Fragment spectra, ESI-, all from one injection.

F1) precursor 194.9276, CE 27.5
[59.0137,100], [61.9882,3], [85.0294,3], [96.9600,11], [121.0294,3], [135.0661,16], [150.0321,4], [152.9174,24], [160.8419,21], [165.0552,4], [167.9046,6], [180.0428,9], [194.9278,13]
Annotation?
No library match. No formula scored well. Precursor loses C2H2O to 152.9174.

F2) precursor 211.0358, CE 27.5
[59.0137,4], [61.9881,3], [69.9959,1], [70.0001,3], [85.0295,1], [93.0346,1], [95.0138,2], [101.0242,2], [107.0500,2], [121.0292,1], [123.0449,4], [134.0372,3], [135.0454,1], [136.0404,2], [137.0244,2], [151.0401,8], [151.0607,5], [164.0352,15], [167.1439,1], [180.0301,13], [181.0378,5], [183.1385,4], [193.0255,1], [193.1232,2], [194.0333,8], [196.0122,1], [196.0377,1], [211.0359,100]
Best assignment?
The ion is C8H7N2O5-.

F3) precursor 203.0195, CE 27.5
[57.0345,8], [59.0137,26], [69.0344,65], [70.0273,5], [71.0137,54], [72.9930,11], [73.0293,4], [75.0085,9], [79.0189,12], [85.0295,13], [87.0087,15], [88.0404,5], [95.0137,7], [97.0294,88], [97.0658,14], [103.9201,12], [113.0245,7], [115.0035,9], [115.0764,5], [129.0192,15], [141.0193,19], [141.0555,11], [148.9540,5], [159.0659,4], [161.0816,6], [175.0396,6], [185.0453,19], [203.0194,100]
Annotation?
[M-H]- of C7H8O7; best candidate, uncertain: Daucic acid, O=C(O)C1=CC(O)C(O)C(C(=O)O)O1. Confidence 0.60.
Ranked candidates for C7H8O7 [M-H]-: Daucic acid, O=C(O)C1=CC(O)C(O)C(C(=O)O)O1 (0.60); O=C(O)CC(O)C1OC(=O)C(O)=C1O (0.04); not listed (0.36)
Peaks: 203.0194: C7H7O7- precursor; 141.0193: C6H5O4-; 129.0192: C5H5O4-; 115.0035: C4H3O4-; 113.0245: C5H5O3-; 97.0294: C5H5O2-; 95.0137: C5H3O2-; 87.0087: C3H3O3-; 85.0295: C4H5O2-; 79.0189: C5H3O-; 75.0085: C2H3O3-; 73.0293: C3H5O2-; 72.9930: C2HO3-; 71.0137: C3H3O2-; 69.0344: C4H5O-; 59.0137: C2H3O2-; 57.0345: C3H5O-

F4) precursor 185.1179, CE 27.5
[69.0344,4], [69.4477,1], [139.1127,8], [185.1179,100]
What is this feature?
The ion is C10H17O3-. Confidence 0.96.
Peaks: 185.1179: C10H17O3- precursor; 139.1127: C9H15O-; 69.0344: C4H5O-

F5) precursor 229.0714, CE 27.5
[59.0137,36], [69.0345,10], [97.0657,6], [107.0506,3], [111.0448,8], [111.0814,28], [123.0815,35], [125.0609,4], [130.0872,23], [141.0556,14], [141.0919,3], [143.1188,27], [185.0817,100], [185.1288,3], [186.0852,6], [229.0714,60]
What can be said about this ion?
Ion formula probably C10H13O6-. Confidence 0.70.
Peaks: 229.0714: C10H13O6- precursor; 185.0817: C9H13O4-; 141.0556: C7H9O3-; 123.0815: C8H11O-; 111.0814: C7H11O-; 111.0448: C6H7O2-; 97.0657: C6H9O-; 69.0345: C4H5O-; 59.0137: C2H3O2-

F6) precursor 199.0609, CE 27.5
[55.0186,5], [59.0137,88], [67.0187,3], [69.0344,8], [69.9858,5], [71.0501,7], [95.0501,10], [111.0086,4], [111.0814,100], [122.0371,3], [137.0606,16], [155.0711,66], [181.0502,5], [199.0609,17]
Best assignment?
Ion formula probably C9H11O5-. Confidence 0.50.
Peaks: 199.0609: C9H11O5- precursor; 181.0502: C9H9O4-; 155.0711: C8H11O3-; 137.0606: C8H9O2-; 111.0814: C7H11O-; 95.0501: C6H7O-; 71.0501: C4H7O-; 69.0344: C4H5O-; 59.0137: C2H3O2-; 55.0186: C3H3O-

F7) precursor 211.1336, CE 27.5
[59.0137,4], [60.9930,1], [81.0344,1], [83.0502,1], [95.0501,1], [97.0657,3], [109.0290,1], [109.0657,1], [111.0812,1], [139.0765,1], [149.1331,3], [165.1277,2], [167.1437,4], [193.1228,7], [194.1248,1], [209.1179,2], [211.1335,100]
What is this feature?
The ion is C12H19O3-. Confidence 1.00.
Peaks: 211.1335: C12H19O3- precursor; 167.1437: C11H19O-; 149.1331: C11H17-; 139.0765: C8H11O2-; 111.0812: C7H11O-; 109.0657: C7H9O-; 109.0290: C6H5O2-; 97.0657: C6H9O-; 95.0501: C6H7O-; 83.0502: C5H7O-; 81.0344: C5H5O-; 60.9930: CHO3-; 59.0137: C2H3O2-

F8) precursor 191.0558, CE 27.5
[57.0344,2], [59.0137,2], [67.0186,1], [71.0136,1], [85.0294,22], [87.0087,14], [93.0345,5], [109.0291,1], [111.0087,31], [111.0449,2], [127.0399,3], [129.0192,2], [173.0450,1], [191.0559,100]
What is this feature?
Likely Quinic acid, O=C(O)C1(O)CC(O)C(O)C(O)C1 (C7H12O6, [M-H]-). Confidence 0.82.
Ranked candidates for C7H12O6 [M-H]-: Quinic acid, O=C(O)C1(O)CC(O)C(O)C(O)C1 (0.82); not listed (0.18)
Peaks: 191.0559: C7H11O6- precursor; 129.0192: C5H5O4-; 127.0399: C6H7O3-; 111.0449: C6H7O2-; 111.0087: C5H3O3-; 93.0345: C6H5O-; 87.0087: C3H3O3-; 85.0294: C4H5O2-; 59.0137: C2H3O2- acetate or sugar cross-ring ion; 57.0344: C3H5O-

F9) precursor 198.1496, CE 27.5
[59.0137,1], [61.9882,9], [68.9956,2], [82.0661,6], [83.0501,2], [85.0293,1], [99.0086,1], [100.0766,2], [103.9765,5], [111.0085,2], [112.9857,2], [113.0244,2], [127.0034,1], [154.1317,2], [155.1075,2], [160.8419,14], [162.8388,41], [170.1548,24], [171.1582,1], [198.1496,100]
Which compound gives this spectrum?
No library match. No formula scored well. Precursor loses CO to 170.1548. Fragments with one fitting formula: 83.0501 C5H7O-, 82.0661 C5H8N-.

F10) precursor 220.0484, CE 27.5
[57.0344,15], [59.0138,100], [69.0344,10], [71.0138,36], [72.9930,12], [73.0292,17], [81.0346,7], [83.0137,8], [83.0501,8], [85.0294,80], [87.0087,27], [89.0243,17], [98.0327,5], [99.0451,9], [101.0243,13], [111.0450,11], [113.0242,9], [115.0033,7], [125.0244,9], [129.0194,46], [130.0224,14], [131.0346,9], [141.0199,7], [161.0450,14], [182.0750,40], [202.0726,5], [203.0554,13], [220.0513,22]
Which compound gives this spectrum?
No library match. No formula scored well. Fragments with one fitting formula: 141.0199 C6H5O4-, 125.0244 C6H5O3-, 113.0242 C5H5O3-, 111.0450 C6H7O2-, 101.0243 C4H5O3-, 99.0451 C5H7O2-, 89.0243 C3H5O3-, 87.0087 C3H3O3-, 85.0294 C4H5O2-, 83.0501 C5H7O-, 83.0137 C4H3O2-, 81.0346 C5H5O-, 73.0292 C3H5O2-, 72.9930 C2HO3-, 71.0138 C3H3O2-, 69.0344 C4H5O-, 59.0138 C2H3O2-, 57.0344 C3H5O-.

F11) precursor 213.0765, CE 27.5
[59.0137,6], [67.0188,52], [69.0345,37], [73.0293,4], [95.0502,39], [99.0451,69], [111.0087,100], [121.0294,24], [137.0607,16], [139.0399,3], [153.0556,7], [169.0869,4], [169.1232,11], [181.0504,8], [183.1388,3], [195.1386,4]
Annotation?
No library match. Formula candidates: C10H13O5- (81% of fragment height). Under C10H13O5-: peaks explained: 181.0504 C9H9O4-, 169.0869 C9H13O3-, 153.0556 C8H9O3-, 137.0607 C8H9O2-, 121.0294 C7H5O2-, 111.0087 C5H3O3-, 99.0451 C5H7O2-, 95.0502 C6H7O-, 73.0293 C3H5O2-, 69.0345 C4H5O-, 67.0188 C4H3O-, 59.0137 C2H3O2-. Precursor loses C6H10O4 to 67.0188.

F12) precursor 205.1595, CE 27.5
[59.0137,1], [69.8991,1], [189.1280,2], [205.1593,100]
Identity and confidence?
Likely formula C14H22O ([M-H]-, ion C14H21O-). Confidence 0.76.
Ranked candidates for C14H22O [M-H]-: 2,4-di-tert-Butylphenol, CC(C)(C)c1ccc(O)c(C(C)(C)C)c1 (0.30); 2,5-Di-tert-butylphenol, CC(C)(C)c1ccc(C(C)(C)C)c(O)c1 (0.05); 2,6-Di-tert-butylphenol, CC(C)(C)c1cccc(C(C)(C)C)c1O (0.04); not listed (0.61)
Peaks: 205.1593: C14H21O- precursor; 189.1280: C13H17O-

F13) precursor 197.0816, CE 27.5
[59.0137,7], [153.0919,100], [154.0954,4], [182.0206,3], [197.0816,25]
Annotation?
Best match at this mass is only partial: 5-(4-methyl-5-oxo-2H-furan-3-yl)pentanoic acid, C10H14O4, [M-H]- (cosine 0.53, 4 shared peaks). Formula candidates: C10H13O4- (80% of fragment height). Under C10H13O4-: fragments: 153.0919 C9H13O2-, 59.0137 C2H3O2-. Precursor loses CO2 to 153.0919.

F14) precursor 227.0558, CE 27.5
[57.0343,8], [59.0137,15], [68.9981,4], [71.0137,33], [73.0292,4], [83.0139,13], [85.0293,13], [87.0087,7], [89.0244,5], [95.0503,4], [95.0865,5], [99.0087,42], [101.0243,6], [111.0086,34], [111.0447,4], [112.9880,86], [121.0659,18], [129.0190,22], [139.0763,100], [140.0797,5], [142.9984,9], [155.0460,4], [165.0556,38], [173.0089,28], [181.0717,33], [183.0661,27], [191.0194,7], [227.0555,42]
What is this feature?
Ion formula probably C10H11O6-. Confidence 0.82.
Ranked candidates for C10H12O6 [M-H]-: Carlosic acid, CCCC(=O)C1=C(O)C(CC(=O)O)OC1=O (0.14); CCCC(O)=C1C(=O)OC(CC(=O)O)C1=O (0.13); 2-[(2S,4R)-4-butanoyl-3,5-dioxooxolan-2-yl]acetic acid, CCCC(=O)C1C(=O)OC(CC(=O)O)C1=O (0.07); not listed (0.66)
Peaks: 227.0555: C10H11O6- precursor; 183.0661: C9H11O4-; 173.0089: C6H5O6-; 165.0556: C9H9O3-; 142.9984: C5H3O5-; 139.0763: C8H11O2-; 129.0190: C5H5O4-; 121.0659: C8H9O-; 112.9880: C4HO4-; 111.0086: C5H3O3-; 101.0243: C4H5O3-; 99.0087: C4H3O3-; 95.0865: C7H11-; 95.0503: C6H7O-; 89.0244: C3H5O3-; 87.0087: C3H3O3-; 85.0293: C4H5O2-; 83.0139: C4H3O2-; 73.0292: C3H5O2-; 71.0137: C3H3O2-; 59.0137: C2H3O2-; 57.0343: C3H5O-

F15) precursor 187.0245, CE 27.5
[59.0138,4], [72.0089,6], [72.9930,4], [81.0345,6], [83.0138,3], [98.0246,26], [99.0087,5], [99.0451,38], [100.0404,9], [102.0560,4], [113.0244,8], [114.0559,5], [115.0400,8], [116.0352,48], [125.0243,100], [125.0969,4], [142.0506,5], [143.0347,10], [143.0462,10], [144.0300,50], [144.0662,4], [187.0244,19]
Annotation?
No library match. No formula scored well. Precursor loses CO2 to 143.0347. Fragments with one fitting formula: 125.0243 C6H5O3-, 115.0400 C5H7O3-, 113.0244 C5H5O3-, 99.0451 C5H7O2-, 99.0087 C4H3O3-, 81.0345 C5H5O-.

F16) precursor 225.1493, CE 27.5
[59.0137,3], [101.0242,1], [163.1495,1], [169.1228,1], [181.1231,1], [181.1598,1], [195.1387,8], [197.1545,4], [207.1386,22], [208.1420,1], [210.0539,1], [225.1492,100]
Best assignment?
Likely formula C13H22O3 ([M-H]-, ion C13H21O3-).

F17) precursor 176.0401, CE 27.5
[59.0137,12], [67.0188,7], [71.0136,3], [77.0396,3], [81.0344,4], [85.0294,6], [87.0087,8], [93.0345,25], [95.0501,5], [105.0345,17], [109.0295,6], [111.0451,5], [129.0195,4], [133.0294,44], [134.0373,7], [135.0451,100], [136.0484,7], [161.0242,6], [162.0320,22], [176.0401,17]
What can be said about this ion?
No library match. No formula scored well. Fragments with one fitting formula: 87.0087 C3H3O3-, 85.0294 C4H5O2-, 67.0188 C4H3O-, 59.0137 C2H3O2-.

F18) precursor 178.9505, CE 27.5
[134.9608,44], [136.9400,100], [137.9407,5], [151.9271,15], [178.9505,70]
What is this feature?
Likely inorganic or metal-containing ion. Confidence 0.80.

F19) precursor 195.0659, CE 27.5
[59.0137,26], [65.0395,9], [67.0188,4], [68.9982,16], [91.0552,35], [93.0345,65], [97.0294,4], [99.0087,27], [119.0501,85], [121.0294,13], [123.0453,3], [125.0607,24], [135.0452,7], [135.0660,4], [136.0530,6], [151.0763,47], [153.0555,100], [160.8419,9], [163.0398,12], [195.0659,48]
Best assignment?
Ion formula probably C10H11O4-. Confidence 0.90.
Peaks: 195.0659: C10H11O4- precursor; 163.0398: C9H7O3-; 153.0555: C8H9O3-; 151.0763: C9H11O2-; 135.0452: C8H7O2-; 125.0607: C7H9O2-; 121.0294: C7H5O2-; 119.0501: C8H7O-; 99.0087: C4H3O3-; 93.0345: C6H5O-; 91.0552: C7H7-; 68.9982: C3HO2-; 67.0188: C4H3O-; 65.0395: C5H5-; 59.0137: C2H3O2-

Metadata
Source given for the study: Osmanthus fragrans
Instrument: Q Exactive
Dataset: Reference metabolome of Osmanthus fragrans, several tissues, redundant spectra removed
